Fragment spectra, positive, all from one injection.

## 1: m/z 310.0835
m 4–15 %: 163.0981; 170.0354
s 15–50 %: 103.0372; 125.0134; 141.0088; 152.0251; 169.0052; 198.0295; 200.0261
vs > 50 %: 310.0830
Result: C15H17ClNO4+; most likely C15H16ClNO4 as [M+H]+. No structure assigned. This scan alone may not settle the call. Confidence 0.87. RT = 2.5 min.
Peak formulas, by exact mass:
- 310.0830 C15H17ClNO4+ precursor
- 200.0261 C12H7ClN+
- 170.0354 C8H9ClNO+
- 169.0052 C8H6ClO2+
- 163.0981 C10H13NO+•
- 152.0251 C8H7ClN+
Possible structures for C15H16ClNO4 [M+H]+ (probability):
- O=C(O)CC1=CCCN(C(C(=O)O)c2ccccc2Cl)C1 (in silico) 0.10
- O=C(O)CC1=CCN(C(C(=O)O)c2ccccc2Cl)CC1 (in silico) 0.03
- something else 0.87

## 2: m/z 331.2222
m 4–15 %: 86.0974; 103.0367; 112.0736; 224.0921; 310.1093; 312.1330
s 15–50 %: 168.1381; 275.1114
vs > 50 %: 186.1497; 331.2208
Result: Ion formula probably C16H31N2O5+. This scan alone may not settle the call. Confidence 0.60. RT = 2.5 min.
Peak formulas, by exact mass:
- 331.2208 C16H31N2O5+ precursor
- 186.1497 C10H20NO2+
- 168.1381 C10H18NO+

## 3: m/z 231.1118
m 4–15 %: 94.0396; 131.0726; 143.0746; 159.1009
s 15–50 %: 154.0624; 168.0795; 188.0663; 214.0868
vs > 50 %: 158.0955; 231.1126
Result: C13H15N2O2+; most likely C13H14N2O2 as [M+H]+. No structure assigned. RT = 2.5 min

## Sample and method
Organism: Homo sapiens
Mass spectrometer: maXis
Preparation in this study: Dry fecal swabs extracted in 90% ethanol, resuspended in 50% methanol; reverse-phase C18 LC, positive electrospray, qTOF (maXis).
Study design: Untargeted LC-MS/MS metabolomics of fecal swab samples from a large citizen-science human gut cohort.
Material: feces
Clinical group: unhealthy (not otherwise specified)
Extract: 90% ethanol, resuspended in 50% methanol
Title: AmericanGut3K dataset
Accession: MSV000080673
